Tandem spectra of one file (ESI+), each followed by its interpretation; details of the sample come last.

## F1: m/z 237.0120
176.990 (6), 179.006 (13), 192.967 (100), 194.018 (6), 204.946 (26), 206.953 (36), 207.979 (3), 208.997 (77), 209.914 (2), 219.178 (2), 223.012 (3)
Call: Likely inorganic or metal-containing ion. A better scan would help confirm this. (p = 0.76). Retention time: 752 s.

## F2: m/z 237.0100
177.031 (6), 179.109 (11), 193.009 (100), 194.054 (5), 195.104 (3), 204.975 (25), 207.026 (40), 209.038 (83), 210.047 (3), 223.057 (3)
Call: Likely inorganic or metal-containing ion. A better scan would help confirm this. (p = 0.72). Retention time: 758 s.

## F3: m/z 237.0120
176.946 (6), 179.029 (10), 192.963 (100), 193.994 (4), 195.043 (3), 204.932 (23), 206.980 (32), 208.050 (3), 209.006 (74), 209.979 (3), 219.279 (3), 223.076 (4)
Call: Likely inorganic or metal-containing ion. A better scan would help confirm this. (p = 0.78). Retention time: 751 s.

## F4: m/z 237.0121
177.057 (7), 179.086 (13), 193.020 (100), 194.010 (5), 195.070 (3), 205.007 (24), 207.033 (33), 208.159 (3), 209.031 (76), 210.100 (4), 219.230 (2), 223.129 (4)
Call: Likely inorganic or metal-containing ion. A better scan would help confirm this. (p = 0.78). Retention time: 759 s.

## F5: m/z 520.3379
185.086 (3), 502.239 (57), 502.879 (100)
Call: Best ion formula, uncertain: C26H51NO7P+. A better scan would help confirm this. Some main peaks are unassigned, so the spectrum may be mixed. Retention time: 730 s.

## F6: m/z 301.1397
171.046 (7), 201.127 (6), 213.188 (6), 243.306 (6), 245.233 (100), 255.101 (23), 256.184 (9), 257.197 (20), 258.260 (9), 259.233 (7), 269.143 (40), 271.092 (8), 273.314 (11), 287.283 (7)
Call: Best ion formula, uncertain: C16H22NaO4+. This ion alone may not settle the call. Some main peaks are unassigned, so the spectrum may be mixed. Retention time: 722 s.

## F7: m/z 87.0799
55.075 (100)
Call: Best ion formula, uncertain: C5H11O+. A better scan would help confirm this. Some main peaks are unassigned, so the spectrum may be mixed. Retention time: 737 s.

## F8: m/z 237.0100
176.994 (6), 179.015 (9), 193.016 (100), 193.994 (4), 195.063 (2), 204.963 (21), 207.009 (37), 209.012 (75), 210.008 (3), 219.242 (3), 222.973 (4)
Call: Likely inorganic or metal-containing ion. A better scan would help confirm this. (p = 0.62). Retention time: 769 s.

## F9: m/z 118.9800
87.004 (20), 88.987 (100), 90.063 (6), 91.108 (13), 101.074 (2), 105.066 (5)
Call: Likely inorganic or metal-containing ion. A better scan would help confirm this. (p = 0.78). Retention time: 770 s.

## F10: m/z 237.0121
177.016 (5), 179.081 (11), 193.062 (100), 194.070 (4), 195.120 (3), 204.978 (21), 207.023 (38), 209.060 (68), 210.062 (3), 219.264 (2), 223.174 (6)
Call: Likely inorganic or metal-containing ion. A better scan would help confirm this. (p = 0.73). Retention time: 757 s.

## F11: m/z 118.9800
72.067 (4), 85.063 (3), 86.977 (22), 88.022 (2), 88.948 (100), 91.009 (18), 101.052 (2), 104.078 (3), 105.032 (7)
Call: Likely inorganic or metal-containing ion. A better scan would help confirm this. (p = 0.78). Retention time: 769 s.

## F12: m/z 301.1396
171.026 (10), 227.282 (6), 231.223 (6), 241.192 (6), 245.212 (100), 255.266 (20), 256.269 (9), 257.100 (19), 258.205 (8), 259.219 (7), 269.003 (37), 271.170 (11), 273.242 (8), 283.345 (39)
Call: Best ion formula, uncertain: C16H22NaO4+. This ion alone may not settle the call. Some main peaks are unassigned, so the spectrum may be mixed. Retention time: 723 s.

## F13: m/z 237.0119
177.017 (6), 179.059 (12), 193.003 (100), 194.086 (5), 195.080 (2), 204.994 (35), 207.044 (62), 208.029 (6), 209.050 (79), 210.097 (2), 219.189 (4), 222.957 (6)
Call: Likely inorganic or metal-containing ion. A better scan would help confirm this. (p = 0.78). Retention time: 726 s.

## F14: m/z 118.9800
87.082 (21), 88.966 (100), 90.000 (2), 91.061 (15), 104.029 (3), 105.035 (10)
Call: Likely inorganic or metal-containing ion. A better scan would help confirm this. (p = 0.78). Retention time: 759 s.

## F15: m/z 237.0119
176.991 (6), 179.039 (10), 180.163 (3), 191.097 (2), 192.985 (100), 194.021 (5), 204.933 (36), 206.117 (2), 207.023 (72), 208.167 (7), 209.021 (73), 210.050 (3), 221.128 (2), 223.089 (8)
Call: Likely inorganic or metal-containing ion. A better scan would help confirm this. (p = 0.73). Retention time: 724 s.

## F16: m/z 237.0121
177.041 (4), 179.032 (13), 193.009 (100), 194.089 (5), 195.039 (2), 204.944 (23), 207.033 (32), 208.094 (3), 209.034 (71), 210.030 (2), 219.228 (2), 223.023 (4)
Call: Likely inorganic or metal-containing ion. A better scan would help confirm this. (p = 0.78). Retention time: 766 s.

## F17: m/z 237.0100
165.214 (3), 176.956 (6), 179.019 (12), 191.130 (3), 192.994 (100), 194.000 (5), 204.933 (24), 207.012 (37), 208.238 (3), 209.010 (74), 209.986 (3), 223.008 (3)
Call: Likely inorganic or metal-containing ion. A better scan would help confirm this. (p = 0.74). Retention time: 754 s.

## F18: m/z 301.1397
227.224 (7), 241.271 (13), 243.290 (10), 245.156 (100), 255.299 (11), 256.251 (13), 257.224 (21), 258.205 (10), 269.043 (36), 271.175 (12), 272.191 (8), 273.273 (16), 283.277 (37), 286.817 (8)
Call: Best ion formula, uncertain: C16H22NaO4+. This ion alone may not settle the call. Some main peaks are unassigned, so the spectrum may be mixed. Retention time: 724 s.

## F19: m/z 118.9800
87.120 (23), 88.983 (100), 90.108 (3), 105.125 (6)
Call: Likely inorganic or metal-containing ion. A better scan would help confirm this. (p = 0.78). Retention time: 757 s.

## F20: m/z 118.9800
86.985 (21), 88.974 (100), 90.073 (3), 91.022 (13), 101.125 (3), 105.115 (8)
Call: Likely inorganic or metal-containing ion. A better scan would help confirm this. (p = 0.78). Retention time: 762 s.

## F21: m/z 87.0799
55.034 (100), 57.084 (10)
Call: Best ion formula, uncertain: C5H11O+. A better scan would help confirm this. Some main peaks are unassigned, so the spectrum may be mixed. Retention time: 722 s.

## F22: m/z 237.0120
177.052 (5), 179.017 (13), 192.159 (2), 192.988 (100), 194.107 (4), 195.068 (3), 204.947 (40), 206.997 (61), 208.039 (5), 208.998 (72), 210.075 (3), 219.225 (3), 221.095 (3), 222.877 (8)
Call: Likely inorganic or metal-containing ion. A better scan would help confirm this. (p = 0.77). Retention time: 725 s.

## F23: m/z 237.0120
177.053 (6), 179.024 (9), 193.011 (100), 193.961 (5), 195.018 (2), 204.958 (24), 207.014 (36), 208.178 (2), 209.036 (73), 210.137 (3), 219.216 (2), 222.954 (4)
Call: Likely inorganic or metal-containing ion. A better scan would help confirm this. (p = 0.78). Retention time: 755 s.

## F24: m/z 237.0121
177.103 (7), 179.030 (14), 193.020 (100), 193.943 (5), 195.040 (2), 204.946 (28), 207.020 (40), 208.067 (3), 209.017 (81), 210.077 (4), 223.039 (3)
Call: Likely inorganic or metal-containing ion. A better scan would help confirm this. (p = 0.78). Retention time: 756 s.

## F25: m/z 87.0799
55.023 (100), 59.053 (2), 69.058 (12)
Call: Best ion formula, uncertain: C5H11O+. Some main peaks are unassigned, so the spectrum may be mixed. Retention time: 753 s.

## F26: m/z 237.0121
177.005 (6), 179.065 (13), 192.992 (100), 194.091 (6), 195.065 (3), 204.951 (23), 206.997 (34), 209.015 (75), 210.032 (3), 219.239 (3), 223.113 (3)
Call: Likely inorganic or metal-containing ion. A better scan would help confirm this. (p = 0.78). Retention time: 753 s.

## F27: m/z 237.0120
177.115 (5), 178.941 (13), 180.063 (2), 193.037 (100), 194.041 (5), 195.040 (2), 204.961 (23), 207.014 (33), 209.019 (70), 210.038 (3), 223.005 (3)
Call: Likely inorganic or metal-containing ion. A better scan would help confirm this. (p = 0.78). Retention time: 755 s.

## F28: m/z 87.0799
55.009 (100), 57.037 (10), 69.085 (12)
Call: Best ion formula, uncertain: C5H11O+. A better scan would help confirm this. Some main peaks are unassigned, so the spectrum may be mixed. Retention time: 721 s.

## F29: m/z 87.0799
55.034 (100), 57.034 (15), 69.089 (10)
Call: Ion formula C5H11O+; adduct and structure open. A better scan would help confirm this. Some main peaks are unassigned, so the spectrum may be mixed. Retention time: 731 s.

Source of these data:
Species: Homo sapiens
Instrument: LTQ Orbitrap Velos (Thermo Scientific)
Study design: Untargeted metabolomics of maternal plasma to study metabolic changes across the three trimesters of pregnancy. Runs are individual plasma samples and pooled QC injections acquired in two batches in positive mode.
Sample metadata: material: maternal plasma
Title: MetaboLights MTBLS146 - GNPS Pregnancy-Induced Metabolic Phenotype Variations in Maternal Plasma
Tags: Homo sapiens
